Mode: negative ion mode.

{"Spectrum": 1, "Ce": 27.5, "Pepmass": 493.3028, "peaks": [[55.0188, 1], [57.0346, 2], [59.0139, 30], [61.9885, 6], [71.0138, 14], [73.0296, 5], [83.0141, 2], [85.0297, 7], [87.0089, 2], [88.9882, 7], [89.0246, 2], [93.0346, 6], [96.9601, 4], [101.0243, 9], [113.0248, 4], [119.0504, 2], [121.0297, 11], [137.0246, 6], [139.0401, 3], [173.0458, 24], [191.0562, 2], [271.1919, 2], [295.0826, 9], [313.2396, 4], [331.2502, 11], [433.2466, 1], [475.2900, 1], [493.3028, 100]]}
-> Mass differences fit C6H10O5 to 331.2502, C6H12O6 to 313.2396. Small ions: 173.0458 C7H9O5-, 139.0401 C7H7O3-, 113.0248 C5H5O3-, 101.0243 C4H5O3-, 93.0346 C6H5O-, 89.0246 C3H5O3-, 87.0089 C3H3O3-, 85.0297 C4H5O2-, 83.0141 C4H3O2-, 73.0296 C3H5O2-, 71.0138 C3H3O2-, 59.0139 C2H3O2-, 57.0346 C3H5O-. Commonly read as 93.0346 (phenolate), though other structures fit. Tentative formulas, best first: C25H41N4O6- (91% of fragment height).

{"Spectrum": 2, "Ce": 27.5, "Pepmass": 499.1827, "peaks": [[59.0139, 5, "C2H3O2-"], [71.0140, 4, "C3H3O2-"], [85.0297, 14, "C4H5O2-"], [87.0089, 5, "C3H3O3-"], [93.0347, 6, "C6H5O-"], [96.9602, 5], [98.9561, 4], [108.0219, 27, "C6H4O2-•"], [109.0297, 18, "C6H5O2-"], [121.0296, 4, "C7H5O2-"], [127.0404, 3], [134.0376, 3], [135.0451, 7, "C8H7O2-"], [151.0038, 4], [152.0118, 22, "C7H4O4-•"], [153.0194, 5, "C7H5O4-"], [173.0457, 4], [187.0406, 3], [191.0565, 100, "C7H11O6-"], [201.1136, 4, "C10H17O4-"], [202.0643, 4], [243.0304, 4], [255.0305, 8], [271.0255, 18], [300.0282, 30], [301.0356, 13], [463.0895, 22], [499.1837, 23, "C23H31O12- (precursor)"]]}
-> Tentative composition C23H31O12-. (p = 0.63).

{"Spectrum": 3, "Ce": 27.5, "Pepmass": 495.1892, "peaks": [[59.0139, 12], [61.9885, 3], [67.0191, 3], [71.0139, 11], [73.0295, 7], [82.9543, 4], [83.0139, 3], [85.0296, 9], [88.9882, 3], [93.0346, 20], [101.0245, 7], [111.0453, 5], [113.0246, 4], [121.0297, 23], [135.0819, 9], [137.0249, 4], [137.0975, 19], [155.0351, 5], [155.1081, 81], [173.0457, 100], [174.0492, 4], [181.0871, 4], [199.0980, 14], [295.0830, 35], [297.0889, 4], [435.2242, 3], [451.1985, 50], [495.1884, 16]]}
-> Small ions: 173.0457 C7H9O5-, 155.1081 C9H15O2-, 137.0975 C9H13O-, 135.0819 C9H11O-, 101.0245 C4H5O3-, 93.0346 C6H5O-, 85.0296 C4H5O2-, 73.0295 C3H5O2-, 71.0139 C3H3O2-, 59.0139 C2H3O2-. Commonly read as 93.0346 (phenolate), though other structures fit.

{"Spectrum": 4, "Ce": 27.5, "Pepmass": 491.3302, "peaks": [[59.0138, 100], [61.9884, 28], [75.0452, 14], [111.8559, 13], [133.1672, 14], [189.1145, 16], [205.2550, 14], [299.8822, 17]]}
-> Small ions: 75.0452 C3H7O2-, 59.0138 C2H3O2-.

{"Spectrum": 5, "Ce": 27.5, "Pepmass": 497.2247, "peaks": [[59.0139, 83, "C2H3O2-"], [61.9883, 11], [71.0138, 77, "C3H3O2-"], [73.0294, 14, "C3H5O2-"], [78.9190, 15], [83.0141, 6, "C4H3O2-"], [85.0293, 9, "C4H5O2-"], [89.0244, 100, "C3H5O3-"], [93.0349, 6, "C6H5O-"], [96.9603, 8], [97.0295, 11, "C5H5O2-"], [99.0087, 19, "C4H3O3-"], [101.0245, 25, "C4H5O3-"], [113.0247, 7, "C5H5O3-"], [115.0402, 7, "C5H7O3-"], [119.0503, 39, "C8H7O-"], [121.0297, 20, "C7H5O2-"], [125.0246, 37, "C6H5O3-"], [131.0351, 10, "C5H7O4-"], [135.0454, 7, "C8H7O2-"], [143.1080, 60, "C8H15O2-"], [149.0456, 28, "C5H9O5-"], [151.0402, 9, "C8H7O3-"], [163.0401, 20, "C9H7O3-"], [185.1185, 5, "C10H17O3-"], [191.0560, 14, "C7H11O6-"], [233.0667, 16, "C9H13O7-"], [293.0884, 68, "C11H17O9-"]]}
-> Tentative composition C21H37O13-. (p = 0.63).

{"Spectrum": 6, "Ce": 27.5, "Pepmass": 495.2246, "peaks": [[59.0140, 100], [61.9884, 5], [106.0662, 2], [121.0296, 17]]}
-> Small ions: 59.0140 C2H3O2-. Tentative formulas, best first: C26H31N4O6- (100% of fragment height).

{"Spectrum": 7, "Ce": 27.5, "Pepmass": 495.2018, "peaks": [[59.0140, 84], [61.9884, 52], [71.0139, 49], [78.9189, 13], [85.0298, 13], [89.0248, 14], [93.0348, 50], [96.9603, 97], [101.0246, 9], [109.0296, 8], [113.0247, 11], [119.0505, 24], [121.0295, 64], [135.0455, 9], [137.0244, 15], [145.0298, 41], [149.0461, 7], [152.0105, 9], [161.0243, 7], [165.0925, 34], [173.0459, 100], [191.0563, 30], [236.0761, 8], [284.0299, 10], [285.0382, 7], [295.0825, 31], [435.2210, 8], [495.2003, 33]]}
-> Small ions: 173.0459 C7H9O5-, 165.0925 C10H13O2-, 149.0461 C5H9O5-, 113.0247 C5H5O3-, 109.0296 C6H5O2-, 101.0246 C4H5O3-, 93.0348 C6H5O-, 89.0248 C3H5O3-, 85.0298 C4H5O2-, 71.0139 C3H3O2-, 59.0140 C2H3O2-. Commonly read as 93.0348 (phenolate), though other structures fit. Tentative formulas, best first: C20H35N2O10S- (89% of fragment height).

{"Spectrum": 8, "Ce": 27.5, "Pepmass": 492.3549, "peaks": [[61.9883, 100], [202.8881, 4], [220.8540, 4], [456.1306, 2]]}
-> Tentative formulas, best first: C25H50NO8- (68% of fragment height).

{"Spectrum": 9, "Ce": 27.5, "Pepmass": 493.0918, "peaks": [[59.0139, 28, "C2H3O2-"], [61.9885, 4], [67.0190, 2], [71.0138, 13, "C3H3O2-"], [73.0296, 4], [85.0297, 5, "C4H5O2-"], [89.0248, 6, "C3H5O3-"], [93.0346, 88, "C6H5O-"], [101.0245, 8, "C4H5O3-"], [109.0300, 2], [111.0455, 5, "C6H7O2-"], [113.0246, 3], [121.0296, 61, "C7H5O2-"], [133.0296, 8, "C8H5O2-"], [135.0453, 82, "C8H7O2-"], [137.0245, 100, "C7H5O3-"], [145.0297, 4, "C9H5O2-"], [155.0352, 29, "C7H7O4-"], [161.0246, 41, "C9H5O3-"], [173.0456, 72, "C7H9O5-"], [179.0350, 42, "C9H7O4-"], [295.0831, 14, "C14H15O7-"], [313.2386, 3], [331.2495, 6], [335.0781, 71, "C16H15O8-"], [371.0533, 14, "C16H16ClO8-"], [457.1148, 13, "C23H21O10- loss of HCl"], [493.0934, 7, "C23H22ClO10- (precursor)"]]}
-> Tentative composition C23H22ClO10-. (p = 0.60).
Chance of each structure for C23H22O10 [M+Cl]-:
  O=C(C=Cc1ccc(O)c(O)c1)OC1CC(O)(C(=O)O)CC(O)C1OC(=O)c1ccccc1: 0.33
  not listed: 0.67

{"Spectrum": 10, "Ce": 27.5, "Pepmass": 496.0917, "peaks": [[59.0140, 5, "C2H3O2-"], [61.9884, 9], [78.9591, 8], [79.9575, 3], [96.9601, 100, "HO4S-"]]}
-> Tentative composition C21H22NO11S-. (p = 0.51).

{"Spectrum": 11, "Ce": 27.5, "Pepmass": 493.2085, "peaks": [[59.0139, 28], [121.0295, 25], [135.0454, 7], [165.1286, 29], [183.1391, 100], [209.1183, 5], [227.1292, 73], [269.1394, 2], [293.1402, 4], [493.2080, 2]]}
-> Tentative formulas, best first: C25H33O10- (96% of fragment height). If right, neutral C25H34O10, [M-H]-. Assuming C25H33O10-: fragments: 293.1402 C16H21O5-, 227.1292 C12H19O4-, 209.1183 C12H17O3-, 183.1391 C11H19O2-, 165.1286 C11H17O-, 135.0454 C8H7O2-, 121.0295 C7H5O2-, 59.0139 C2H3O2-.

{"Spectrum": 12, "Ce": 27.5, "Pepmass": 491.1779, "peaks": [[59.0139, 100, "C2H3O2-"], [69.0350, 7, "C4H5O-"], [71.0139, 76, "C3H3O2-"], [73.0296, 13, "C3H5O2-"], [84.9514, 5], [85.0297, 8, "C4H5O2-"], [87.0089, 8, "C3H3O3-"], [89.0245, 94, "C3H5O3-"], [96.9602, 29], [97.0296, 8, "C5H5O2-"], [99.0091, 15, "C4H3O3-"], [101.0247, 18, "C4H5O3-"], [111.0090, 5, "C5H3O3-"], [113.0247, 13, "C5H5O3-"], [115.0405, 13, "C5H7O3-"], [119.0358, 5, "C4H7O4-"], [119.0503, 5, "C8H7O-"], [125.0245, 31, "C6H5O3-"], [127.0403, 5, "C6H7O3-"], [129.0565, 6, "C6H9O3-"], [131.0353, 5, "C5H7O4-"], [137.0611, 58, "C8H9O2-"], [149.0455, 6, "C5H9O5-"], [165.0562, 21, "C9H9O3-"], [191.0567, 20, "C7H11O6-"], [233.0667, 26, "C9H13O7-"], [293.0887, 93, "C11H17O9-"], [431.1551, 20, "C19H27O11- loss of C2H4O2"]]}
-> Tentatively OCCc1ccc(OC2OC(COC3OCC(O)(CO)C3O)C(O)C(O)C2O)cc1 or a related isomer (C19H28O11, [M+CH3COO]-). (p = 0.50).
Chance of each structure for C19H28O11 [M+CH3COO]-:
  OCCc1ccc(OC2OC(COC3OCC(O)(CO)C3O)C(O)C(O)C2O)cc1: 0.18
  not listed: 0.82

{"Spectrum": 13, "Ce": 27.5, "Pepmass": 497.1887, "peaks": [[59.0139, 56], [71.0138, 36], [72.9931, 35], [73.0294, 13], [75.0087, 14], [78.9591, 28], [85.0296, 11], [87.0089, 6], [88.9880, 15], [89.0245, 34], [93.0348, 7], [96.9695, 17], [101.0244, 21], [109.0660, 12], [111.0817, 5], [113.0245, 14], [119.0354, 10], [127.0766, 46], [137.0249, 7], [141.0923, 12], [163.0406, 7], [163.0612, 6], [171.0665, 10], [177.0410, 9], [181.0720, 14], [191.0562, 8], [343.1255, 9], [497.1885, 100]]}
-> Small ions: 171.0665 C8H11O4-, 141.0923 C8H13O2-, 127.0766 C7H11O2-, 119.0354 C4H7O4-, 113.0245 C5H5O3-, 111.0817 C7H11O-, 109.0660 C7H9O-, 101.0244 C4H5O3-, 93.0348 C6H5O-, 89.0245 C3H5O3-, 87.0089 C3H3O3-, 85.0296 C4H5O2-, 75.0087 C2H3O3-, 73.0294 C3H5O2-, 72.9931 C2HO3-, 71.0138 C3H3O2-, 59.0139 C2H3O2-. Commonly read as 113.0245 (hexuronic acid or hexose fragment), 89.0245 (lactate), though other structures fit. Tentative formulas, best first: C23H34N2O6PS- (100% of fragment height).

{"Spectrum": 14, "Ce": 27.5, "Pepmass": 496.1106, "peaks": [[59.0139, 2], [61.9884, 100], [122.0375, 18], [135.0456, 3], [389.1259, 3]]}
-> Tentative formulas, best first: C21H22NO13- (100% of fragment height).

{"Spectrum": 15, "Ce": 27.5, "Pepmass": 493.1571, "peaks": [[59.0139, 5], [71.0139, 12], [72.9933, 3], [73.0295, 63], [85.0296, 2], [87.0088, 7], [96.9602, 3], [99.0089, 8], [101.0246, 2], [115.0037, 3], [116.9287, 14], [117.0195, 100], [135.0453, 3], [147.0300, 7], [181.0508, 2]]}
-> Tentative formulas, best first: C20H29O14- (84% of fragment height); C21H25N4O10- (86% of fragment height). Assuming C20H29O14-: assigned ions: 147.0300 C5H7O5-, 117.0195 C4H5O4-, 99.0089 C4H3O3-, 87.0088 C3H3O3-, 73.0295 C3H5O2-, 71.0139 C3H3O2-, 59.0139 C2H3O2-. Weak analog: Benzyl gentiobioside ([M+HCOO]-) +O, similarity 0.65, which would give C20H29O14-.

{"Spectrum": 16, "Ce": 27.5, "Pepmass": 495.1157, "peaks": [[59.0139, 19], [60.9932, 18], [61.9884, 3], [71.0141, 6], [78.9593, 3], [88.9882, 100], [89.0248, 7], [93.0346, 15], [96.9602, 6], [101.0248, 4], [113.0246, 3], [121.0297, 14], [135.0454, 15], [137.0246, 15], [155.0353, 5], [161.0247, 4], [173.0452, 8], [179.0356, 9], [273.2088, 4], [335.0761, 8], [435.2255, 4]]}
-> Small ions: 93.0346 C6H5O-, 89.0248 C3H5O3-, 71.0141 C3H3O2-, 59.0139 C2H3O2-. Tentative formulas, best first: C23H19N4O9- (87% of fragment height).

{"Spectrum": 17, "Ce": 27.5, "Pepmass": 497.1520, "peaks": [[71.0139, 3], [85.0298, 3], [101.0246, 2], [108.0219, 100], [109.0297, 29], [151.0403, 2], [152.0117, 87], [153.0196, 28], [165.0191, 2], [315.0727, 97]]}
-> Reads as metal adduct ion. (p = 0.52).

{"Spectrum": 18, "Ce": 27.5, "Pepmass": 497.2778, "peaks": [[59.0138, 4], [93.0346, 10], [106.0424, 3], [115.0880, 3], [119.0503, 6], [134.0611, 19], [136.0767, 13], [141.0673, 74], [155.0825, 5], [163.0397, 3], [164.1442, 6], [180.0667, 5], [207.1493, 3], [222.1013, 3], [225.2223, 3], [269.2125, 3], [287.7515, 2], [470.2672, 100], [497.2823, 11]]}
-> Mass differences fit HCN to 470.2672. Small ions: 164.1442 C11H18N-, 141.0673 C6H9N2O2-, 136.0767 C8H10NO-, 93.0346 C6H5O-.

{"Spectrum": 19, "Ce": 27.5, "Pepmass": 495.2092, "peaks": [[60.9931, 17, "CHO3-"], [88.9881, 100, "C2HO4-"], [89.0245, 3], [97.0295, 2], [273.0774, 7]]}
-> Tentative composition C21H35O13-. (p = 0.66).

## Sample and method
Organism listed for the study: Prunus persica
Instrument: Q Exactive
Study: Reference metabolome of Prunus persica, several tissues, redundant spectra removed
